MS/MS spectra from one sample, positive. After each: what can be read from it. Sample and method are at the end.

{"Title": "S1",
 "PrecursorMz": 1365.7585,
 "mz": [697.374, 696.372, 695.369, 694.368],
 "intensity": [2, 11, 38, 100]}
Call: Ion formula probably C72H106N6NaO18+. Another ion of the same compound would help confirm this. Much of the strong signal is not assigned to this ion. Observed at 6.8 min.

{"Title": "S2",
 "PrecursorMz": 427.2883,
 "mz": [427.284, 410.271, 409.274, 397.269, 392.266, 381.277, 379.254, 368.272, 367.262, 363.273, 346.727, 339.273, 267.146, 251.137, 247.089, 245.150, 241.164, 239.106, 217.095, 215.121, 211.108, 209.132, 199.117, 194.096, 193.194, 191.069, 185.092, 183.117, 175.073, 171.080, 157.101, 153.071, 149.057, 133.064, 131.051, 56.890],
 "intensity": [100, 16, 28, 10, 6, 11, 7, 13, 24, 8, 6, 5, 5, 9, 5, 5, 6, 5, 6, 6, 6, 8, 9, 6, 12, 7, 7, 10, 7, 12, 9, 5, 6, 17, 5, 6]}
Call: Ion formula probably C27H39O4+. Observed at 7.5 min.
Peaks:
133.064 = C9H9O+
153.071 = C12H9+
157.101 = C12H13+
171.080 = C12H11O+
183.117 = C14H15+
191.069 = C11H11O3+
193.194 = C14H25+
209.132 = C16H17+
239.106 = C16H15O2+
367.262 = C25H35O2+ (loss of C2H4O2)
381.277 = C26H37O2+ (loss of CH2O2)
397.269 = C26H37O3+ (loss of CH2O)
409.274 = C27H37O3+ (loss of H2O)
427.284 = C27H39O4+ (precursor)

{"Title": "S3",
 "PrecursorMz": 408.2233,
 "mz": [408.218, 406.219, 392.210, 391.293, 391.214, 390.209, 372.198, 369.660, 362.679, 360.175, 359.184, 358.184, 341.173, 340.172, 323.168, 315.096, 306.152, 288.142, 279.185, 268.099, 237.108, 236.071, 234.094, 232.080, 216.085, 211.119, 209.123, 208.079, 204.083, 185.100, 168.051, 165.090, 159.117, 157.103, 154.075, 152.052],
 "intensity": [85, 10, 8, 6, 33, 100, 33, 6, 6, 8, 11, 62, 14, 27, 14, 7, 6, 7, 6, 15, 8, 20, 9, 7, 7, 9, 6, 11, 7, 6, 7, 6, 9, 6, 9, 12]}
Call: Ion formula probably C22H34NO4S+. A better scan would help confirm this. Observed at 3.7 min.
Peaks:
152.052 = C8H10NS+
157.103 = C9H17S+
159.117 = C12H15+
165.090 = C10H13O2+
185.100 = C10H17OS+
204.083 = C12H14NS+
208.079 = C11H14NOS+
216.085 = C13H14NS+
232.080 = C13H14NOS+
234.094 = C13H16NOS+
236.071 = C12H14NO2S+
268.099 = C13H18NO3S+
288.142 = C17H22NOS+
306.152 = C17H24NO2S+
323.168 = C18H27O3S+ (loss of C4H7NO)
340.172 = C21H26NOS+ (loss of CH8O3)
358.184 = C21H28NO2S+ (loss of CH6O2)
372.198 = C22H30NO2S+ (loss of 2 H2O)
390.209 = C22H32NO3S+ (loss of H2O)
408.218 = C22H34NO4S+ (precursor)

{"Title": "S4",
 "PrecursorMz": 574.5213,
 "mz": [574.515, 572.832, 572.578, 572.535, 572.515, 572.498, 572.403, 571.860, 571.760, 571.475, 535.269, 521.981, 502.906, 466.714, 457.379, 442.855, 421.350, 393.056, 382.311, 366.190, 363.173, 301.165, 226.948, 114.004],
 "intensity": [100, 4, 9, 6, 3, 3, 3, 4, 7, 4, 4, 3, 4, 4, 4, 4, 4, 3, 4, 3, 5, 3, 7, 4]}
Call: Ion formula probably C35H69NNaO3+. Another ion of the same compound would help confirm this. Observed at 11.5 min.

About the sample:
Organism: Cyanobacteria
Mass spectrometer: maXis
Study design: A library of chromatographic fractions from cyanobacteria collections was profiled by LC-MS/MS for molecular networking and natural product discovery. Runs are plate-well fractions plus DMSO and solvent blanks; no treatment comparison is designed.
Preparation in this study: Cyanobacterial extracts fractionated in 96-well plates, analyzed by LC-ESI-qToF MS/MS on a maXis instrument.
Method: LC-ESI-qToF MS/MS, maXis
Data set: Cyanobacteria
